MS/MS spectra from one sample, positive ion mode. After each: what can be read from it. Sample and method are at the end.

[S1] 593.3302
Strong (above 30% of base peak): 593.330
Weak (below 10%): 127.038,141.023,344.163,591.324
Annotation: The ion is C30H50NaO10+. Another ion of the same compound would help confirm this. RT = 4.4 min

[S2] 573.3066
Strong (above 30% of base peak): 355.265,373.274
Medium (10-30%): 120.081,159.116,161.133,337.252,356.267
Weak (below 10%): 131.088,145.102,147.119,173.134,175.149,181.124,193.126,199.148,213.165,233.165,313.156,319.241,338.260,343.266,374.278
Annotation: Best ion formula, uncertain: C33H41N4O5+. This scan alone may not settle the call. RT = 4.4 min.
Peak assignments: 120.081 C8H10N+; 145.102 C11H13+; 159.116 C12H15+; 161.133 C12H17+; 173.134 C13H17+; 175.149 C13H19+; 213.165 C16H21+; 233.165 C14H21N2O+; 338.260 C22H32N3+; 343.266 C23H35O2+

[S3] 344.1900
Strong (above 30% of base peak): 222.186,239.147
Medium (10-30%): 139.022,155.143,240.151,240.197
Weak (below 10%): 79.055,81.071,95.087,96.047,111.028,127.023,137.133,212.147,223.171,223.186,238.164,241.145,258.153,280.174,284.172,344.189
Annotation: Best ion formula, uncertain: C17H30NO4S+. RT = 5.0 min.
Peak assignments: 95.087 C7H11+; 139.022 C7H7OS+; 155.143 C10H19O+; 222.186 C14H24NO+; 223.171 C14H23O2+; 238.164 C14H24NS+; 239.147 C14H23OS+; 240.197 C14H26NO2+; 241.145 C13H21O4+; 258.153 C13H24NO2S+; 284.172 C15H26NO2S+; 344.189 C17H30NO4S+ precursor

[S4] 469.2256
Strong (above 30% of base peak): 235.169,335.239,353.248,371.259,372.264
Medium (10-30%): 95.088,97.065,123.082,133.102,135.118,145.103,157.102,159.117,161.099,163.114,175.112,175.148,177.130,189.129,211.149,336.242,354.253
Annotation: Likely formula C24H36O7S ([M+H]+, ion C24H37O7S+). Class: Steroids and steroid derivatives. RT = 4.9 min.
Peak assignments: 97.065 C6H9O+; 123.082 C8H11O+; 133.102 C10H13+; 135.118 C10H15+; 145.103 C11H13+; 157.102 C12H13+; 159.117 C12H15+; 163.114 C11H15O+; 175.112 C12H15O+; 177.130 C12H17O+; 189.129 C13H17O+; 211.149 C16H19+; 235.169 C15H23O2+; 371.259 C24H35O3+

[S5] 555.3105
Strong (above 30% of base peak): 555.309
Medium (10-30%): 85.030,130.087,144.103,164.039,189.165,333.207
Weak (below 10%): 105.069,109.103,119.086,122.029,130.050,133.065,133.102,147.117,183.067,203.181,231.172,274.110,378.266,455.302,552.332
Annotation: Low-mass fragments fit 133.102 C10H13+, 109.103 C8H13+, 85.030 C4H5O2+. Candidate ion formulas, none certain: C28H47N2O7S+ 0.09. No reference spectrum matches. RT = 5.2 min

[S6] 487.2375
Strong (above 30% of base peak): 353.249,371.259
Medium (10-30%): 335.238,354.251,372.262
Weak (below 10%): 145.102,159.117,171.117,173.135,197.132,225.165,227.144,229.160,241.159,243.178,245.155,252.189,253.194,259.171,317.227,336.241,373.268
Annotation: Best ion formula, uncertain: C24H39O8S+. This scan alone may not settle the call. RT = 4.5 min

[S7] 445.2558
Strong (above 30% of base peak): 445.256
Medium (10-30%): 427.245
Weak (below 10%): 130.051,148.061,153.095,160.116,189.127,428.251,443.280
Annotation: The ion is C24H38NaO6+. This scan alone may not settle the call. RT = 5.1 min

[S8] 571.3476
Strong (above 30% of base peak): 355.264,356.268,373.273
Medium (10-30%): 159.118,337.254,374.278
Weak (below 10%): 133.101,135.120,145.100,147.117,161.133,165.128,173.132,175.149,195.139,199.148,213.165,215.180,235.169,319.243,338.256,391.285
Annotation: Likely formula C30H50O10 ([M+H]+, ion C30H51O10+). Much of the strong signal is not assigned to this ion. RT = 4.4 min

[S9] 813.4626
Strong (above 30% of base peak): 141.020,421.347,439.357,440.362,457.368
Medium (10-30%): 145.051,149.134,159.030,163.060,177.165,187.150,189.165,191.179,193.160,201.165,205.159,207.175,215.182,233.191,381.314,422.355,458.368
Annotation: [M+H]+ of C42H68O15; a weak lead is Kudzusaponin SA1, CC1(C)CC2C3=CCC4C5(C)CCC(OC6OC(C(=O)O)C(O)C(O)C6OC6OC(CO)C(O)C(O)C6O)C(C)(CO)C5CCC4(C)C3(C)CCC2(C)C(O)C1O or something close to it. RT = 4.6 min.
Peak assignments: 141.020 C6H5O4+; 145.051 C6H9O4+; 149.134 C11H17+; 159.030 C6H7O5+; 163.060 C6H11O5+; 177.165 C13H21+; 187.150 C14H19+; 189.165 C14H21+; 193.160 C13H21O+; 201.165 C15H21+; 205.159 C14H21O+; 207.175 C14H23O+; 215.182 C16H23+; 233.191 C16H25O+; 381.314 C27H41O+; 421.347 C30H45O+; 439.357 C30H47O2+; 457.368 C30H49O3+
Ranked candidates for C42H68O15 [M+H]+: Kudzusaponin SA1, CC1(C)CC2C3=CCC4C5(C)CCC(OC6OC(C(=O)O)C(O)C(O)C6OC6OC(CO)C(O)C(O)C6O)C(C)(CO)C5CCC4(C)C3(C)CCC2(C)C(O)C1O (35%); CC1(CO)CCC2(CO)C(O)CC3(C)C(=CCC4C5(C)CCC(OC6OC(C(=O)O)C(O)C(OC7OC(CO)C(O)C(O)C7O)C6O)C(C)(C)C5CCC43C)C2C1 (4%); CC1(CO)CC(O)C2(C)CCC3(C)C(=CCC4C5(C)CCC(OC6OC(C(=O)O)C(O)C(O)C6OC6OC(CO)C(O)C(O)C6O)C(C)(CO)C5CCC43C)C2C1 (4%); something else (57%)

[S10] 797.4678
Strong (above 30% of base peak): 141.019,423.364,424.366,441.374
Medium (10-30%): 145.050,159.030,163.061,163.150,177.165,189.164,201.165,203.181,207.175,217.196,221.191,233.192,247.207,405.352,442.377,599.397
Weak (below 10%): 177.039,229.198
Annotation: [M+H]+ of C42H68O14; a weak lead is Soyasaponin III, CC1(C)CC(O)C2(C)CCC3(C)C(=CCC4C5(C)CCC(OC6OC(C(=O)O)C(O)C(O)C6OC6OC(CO)C(O)C(O)C6O)C(C)(CO)C5CCC43C)C2C1 or something close to it. RT = 5.4 min.
Peak assignments: 141.019 C6H5O4+; 145.050 C6H9O4+; 159.030 C6H7O5+; 163.061 C6H11O5+; 163.150 C12H19+; 177.039 C6H9O6+; 177.165 C13H21+; 189.164 C14H21+; 201.165 C15H21+; 203.181 C15H23+; 207.175 C14H23O+; 217.196 C16H25+; 221.191 C15H25O+; 229.198 C17H25+; 233.192 C16H25O+; 247.207 C17H27O+; 405.352 C30H45+; 423.364 C30H47O+; 441.374 C30H49O2+; 599.397 C36H55O7+
Ranked candidates for C42H68O14 [M+H]+: Soyasaponin III, CC1(C)CC(O)C2(C)CCC3(C)C(=CCC4C5(C)CCC(OC6OC(C(=O)O)C(O)C(O)C6OC6OC(CO)C(O)C(O)C6O)C(C)(CO)C5CCC43C)C2C1 (69%); CC1(C)CC2C3=CCC4C5(C)CCC(OC6OC(C(=O)O)C(O)C(O)C6OC6OC(CO)C(O)C(O)C6O)C(C)(CO)C5CCC4(C)C3(C)CCC2(C)CC1O (7%); something else (24%)

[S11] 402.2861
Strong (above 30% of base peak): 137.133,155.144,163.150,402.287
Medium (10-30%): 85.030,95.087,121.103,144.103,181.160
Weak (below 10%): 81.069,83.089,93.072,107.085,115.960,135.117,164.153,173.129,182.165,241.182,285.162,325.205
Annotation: Likely formula C21H39NO6 ([M+H]+, ion C21H40NO6+). RT = 4.5 min.
Peak assignments: 81.069 C6H9+; 85.030 C4H5O2+; 93.072 C7H9+; 95.087 C7H11+; 107.085 C8H11+; 121.103 C9H13+; 135.117 C10H15+; 137.133 C10H17+; 144.103 C7H14NO2+; 155.144 C10H19O+; 163.150 C12H19+; 181.160 C12H21O+; 241.182 C14H25O3+; 325.205 C18H29O5+; 402.287 C21H40NO6+ precursor

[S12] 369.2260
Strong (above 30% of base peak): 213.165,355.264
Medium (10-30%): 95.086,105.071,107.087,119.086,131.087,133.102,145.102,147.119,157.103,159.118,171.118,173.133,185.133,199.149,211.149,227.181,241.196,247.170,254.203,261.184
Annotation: The ion is C18H34NaO6+. Another ion of the same compound would help confirm this. RT = 4.6 min.
Peak assignments: 95.086 C7H11+; 105.071 C8H9+; 107.087 C8H11+; 119.086 C9H11+; 131.087 C10H11+; 133.102 C10H13+; 145.102 C11H13+; 147.119 C11H15+; 157.103 C12H13+; 159.118 C12H15+; 171.118 C13H15+; 199.149 C15H19+; 211.149 C16H19+; 213.165 C16H21+; 227.181 C17H23+; 261.184 C15H26NaO2+

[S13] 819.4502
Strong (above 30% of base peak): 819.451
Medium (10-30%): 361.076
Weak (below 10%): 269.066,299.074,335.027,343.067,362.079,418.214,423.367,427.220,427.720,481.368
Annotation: [M+Na]+ of C42H68O14; a weak lead is Soyasaponin III, CC1(C)CC(O)C2(C)CCC3(C)C(=CCC4C5(C)CCC(OC6OC(C(=O)O)C(O)C(O)C6OC6OC(CO)C(O)C(O)C6O)C(C)(CO)C5CCC43C)C2C1 or something close to it. RT = 5.4 min.
Peak assignments: 423.367 C30H47O+; 427.220 C18H35O11+; 819.451 C42H68NaO14+ precursor
Ranked candidates for C42H68O14 [M+Na]+: Soyasaponin III, CC1(C)CC(O)C2(C)CCC3(C)C(=CCC4C5(C)CCC(OC6OC(C(=O)O)C(O)C(O)C6OC6OC(CO)C(O)C(O)C6O)C(C)(CO)C5CCC43C)C2C1 (58%); CC1(C)CC2C3=CCC4C5(C)CCC(OC6OC(C(=O)O)C(O)C(O)C6OC6OC(CO)C(O)C(O)C6O)C(C)(CO)C5CCC4(C)C3(C)CCC2(C)CC1O (6%); CC1(C)CCC2(CO)C(O)CC3(C)C(=CCC4C5(C)CCC(OC6OC(C(=O)O)C(O)C(O)C6OC6OC(CO)C(O)C(O)C6O)C(C)(C)C5CCC43C)C2C1 (6%); something else (30%)

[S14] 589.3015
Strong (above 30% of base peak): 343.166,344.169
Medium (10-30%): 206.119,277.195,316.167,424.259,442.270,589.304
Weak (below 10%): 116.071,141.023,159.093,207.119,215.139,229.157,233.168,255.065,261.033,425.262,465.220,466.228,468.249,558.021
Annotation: Tentatively C=CC1=C(C)C(CC2=NC(=Cc3[nH]c(CC4NC(=O)C(C)=C4CC)c(C)c3CCC(=O)O)C(CCC(=O)O)=C2C)NC1=O (C33H40N4O6, [M+H]+). RT = 4.2 min.
Peak assignments: 116.071 C5H10NO2+; 159.093 C10H11N2+; 206.119 C12H16NO2+; 207.119 C16H15+; 215.139 C10H19N2O3+; 229.157 C11H21N2O3+; 233.168 C14H21N2O+; 255.065 C10H11N2O6+; 316.167 C17H22N3O3+; 442.270 C25H36N3O4+; 466.228 C27H32NO6+; 468.249 C26H34N3O5+; 589.304 C33H41N4O6+ precursor
Ranked candidates for C33H40N4O6 [M+H]+: C=CC1=C(C)C(CC2=NC(=Cc3[nH]c(CC4NC(=O)C(C)=C4CC)c(C)c3CCC(=O)O)C(CCC(=O)O)=C2C)NC1=O (67%); something else (33%)

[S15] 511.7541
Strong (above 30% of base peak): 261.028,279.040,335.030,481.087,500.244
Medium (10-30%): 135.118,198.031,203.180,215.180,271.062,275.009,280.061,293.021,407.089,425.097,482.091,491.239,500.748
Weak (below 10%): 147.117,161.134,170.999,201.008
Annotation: Low-mass fragments fit 161.134 C12H17+, 135.118 C10H15+. Formula: undetermined. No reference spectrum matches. RT = 5.3 min

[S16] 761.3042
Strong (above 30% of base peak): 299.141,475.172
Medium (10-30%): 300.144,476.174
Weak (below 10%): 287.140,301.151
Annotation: [M+H]+ of C39H44N4O12; a weak lead is Bilirubin glucuronide, C=CC1=C(C)C(=Cc2[nH]c(Cc3[nH]c(C=C4NC(=O)C(C)=C4C=C)c(C)c3CCC(=O)O)c(CCC(=O)OC3OC(C(=O)O)C(O)C(O)C3O)c2C)NC1=O or something close to it. RT = 5.4 min.
Peak assignments: 299.141 C17H19N2O3+
Ranked candidates for C39H44N4O12 [M+H]+: Bilirubin glucuronide, C=CC1=C(C)C(=Cc2[nH]c(Cc3[nH]c(C=C4NC(=O)C(C)=C4C=C)c(C)c3CCC(=O)O)c(CCC(=O)OC3OC(C(=O)O)C(O)C(O)C3O)c2C)NC1=O (23%); mono(glucosyluronic acid)bilirubin, C=CC1=C(C)C(=Cc2[nH]c(Cc3[nH]c(C=C4NC(=O)C(C)=C4C=C)c(C)c3CCC(=O)OC3OC(C(=O)O)C(O)C(O)C3O)c(CCC(=O)O)c2C)NC1=O (21%); C=CC1=C(C)C(=Cc2[nH]c(Cc3[nH]c(C=C4NC(=O)C(C)=C4C=C)c(C)c3CCC(=O)O)c(CCC(=O)OC3C(O)C(O)OC(C(=O)O)C3O)c2C)NC1=O (3%); C=CC1=C(C)C(=Cc2[nH]c(Cc3[nH]c(C=C4NC(=O)C(C)=C4C=C)c(C)c3CCC(=O)O)c(CCC(=O)OC3C(O)OC(C(=O)O)C(O)C3O)c2C)NC1=O (3%); something else (50%)

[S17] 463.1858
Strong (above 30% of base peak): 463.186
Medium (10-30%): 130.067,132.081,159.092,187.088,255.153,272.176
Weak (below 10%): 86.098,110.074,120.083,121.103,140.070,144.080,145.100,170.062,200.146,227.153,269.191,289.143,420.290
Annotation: Likely Diferuloyl putrescine, COc1cc(C=CC(=O)NCCCCNC(=O)C=Cc2ccc(O)c(OC)c2)ccc1O (C24H28N2O6, [M+Na]+). Another ion of the same compound would help confirm this. RT = 4.1 min.
Peak assignments: 86.098 C5H12N+; 120.083 C8H10N+; 121.103 C9H13+; 130.067 C9H8N+; 132.081 C9H10N+; 140.070 C5H11NNaO2+; 159.092 C10H11N2+; 170.062 C11H8NO+; 187.088 C11H11N2O+; 200.146 C14H18N+; 227.153 C13H20N2Na+; 255.153 C16H19N2O+; 463.186 C24H28N2NaO6+ precursor

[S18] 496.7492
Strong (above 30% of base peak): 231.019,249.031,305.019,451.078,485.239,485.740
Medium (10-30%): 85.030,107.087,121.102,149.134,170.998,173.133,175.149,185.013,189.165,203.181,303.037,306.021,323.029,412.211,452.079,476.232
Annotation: Low-mass fragments fit 149.134 C11H17+, 107.087 C8H11+, 85.030 C4H5O2+. Formula: undetermined. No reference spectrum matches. RT = 5.4 min

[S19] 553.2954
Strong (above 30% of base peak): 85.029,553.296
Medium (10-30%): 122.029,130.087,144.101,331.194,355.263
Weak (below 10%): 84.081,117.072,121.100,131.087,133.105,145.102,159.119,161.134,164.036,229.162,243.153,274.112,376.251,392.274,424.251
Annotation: Precursor loses C5H7NO3 to 424.251. Low-mass fragments fit 161.134 C12H17+, 131.087 C10H11+, 85.029 C4H5O2+, 84.081 C5H10N+. Formula: undetermined. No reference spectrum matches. RT = 4.9 min

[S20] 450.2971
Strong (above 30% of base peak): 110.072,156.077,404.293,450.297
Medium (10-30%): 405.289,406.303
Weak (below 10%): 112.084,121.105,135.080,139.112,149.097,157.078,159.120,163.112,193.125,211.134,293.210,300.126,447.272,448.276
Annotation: Likely formula C24H39N3O5 ([M+H]+, ion C24H40N3O5+). RT = 4.2 min.
Peak assignments: 110.072 C5H8N3+; 139.112 C9H15O+; 149.097 C10H13O+; 156.077 C6H10N3O2+; 163.112 C11H15O+; 193.125 C12H17O2+; 211.134 C12H19O3+; 293.210 C13H29N2O5+; 404.293 C23H38N3O3+; 450.297 C24H40N3O5+ precursor

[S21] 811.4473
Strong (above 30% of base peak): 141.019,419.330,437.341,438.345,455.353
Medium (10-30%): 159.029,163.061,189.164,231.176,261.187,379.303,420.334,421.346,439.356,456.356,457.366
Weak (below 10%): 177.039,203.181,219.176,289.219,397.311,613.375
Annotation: [M+H]+ of C42H66O15; a weak lead is CC1(C)CCC2(C(=O)O)CCC3(C)C(=CCC4C5(C)CCC(OC6OC(C(=O)O)C(O)C(O)C6OC6OC(CO)C(O)C(O)C6O)C(C)(CO)C5CCC43C)C2C1 or something close to it. RT = 4.9 min.
Peak assignments: 141.019 C6H5O4+; 159.029 C6H7O5+; 163.061 C6H11O5+; 177.039 C6H9O6+; 189.164 C14H21+; 203.181 C15H23+; 219.176 C15H23O+; 231.176 C16H23O+; 261.187 C17H25O2+; 289.219 C19H29O2+; 379.303 C27H39O+; 397.311 C27H41O2+; 419.330 C30H43O+; 421.346 C30H45O+; 437.341 C30H45O2+; 455.353 C30H47O3+; 613.375 C36H53O8+
Ranked candidates for C42H66O15 [M+H]+: Azukisaponin III, CC1(C(=O)O)CCC2(C)CCC3(C)C(=CCC4C5(C)CCC(OC6OC(C(=O)O)C(O)C(O)C6OC6OC(CO)C(O)C(O)C6O)C(C)(CO)C5CCC43C)C2C1 (8%); Spinasaponin B, CC1(C)CCC2(C(=O)O)CCC3(C)C(=CCC4C5(C)CCC(OC6OC(C(=O)O)C(O)C(OC7OC(CO)C(O)C(O)C7O)C6O)C(C)(CO)C5CCC43C)C2C1 (5%); CC1(C)CCC2(C(=O)O)CCC3(C)C(=CCC4C5(C)CCC(OC6OC(C(=O)O)C(O)C(O)C6OC6OC(CO)C(O)C(O)C6O)C(C)(CO)C5CCC43C)C2C1 (3%); something else (84%)

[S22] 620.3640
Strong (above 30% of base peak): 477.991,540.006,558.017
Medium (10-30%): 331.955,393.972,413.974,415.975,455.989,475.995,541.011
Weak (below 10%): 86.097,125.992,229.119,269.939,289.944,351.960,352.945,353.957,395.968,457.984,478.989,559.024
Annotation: The ion is C31H50N5O8+. This scan alone may not settle the call. Much of the strong signal is not assigned to this ion. RT = 4.2 min

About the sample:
Species: Mus musculus
MS platform: maXis
Health: unhealthy (Salmonella infected)
Time: day 11
Extract: 50% methanol
Treatment: Salmonella infection
Sex: male
Method: C18 reverse phase, positive ESI, Bruker maXis Impact
Material: feces
Project: SEED - Mouse Fecal Samples
Repository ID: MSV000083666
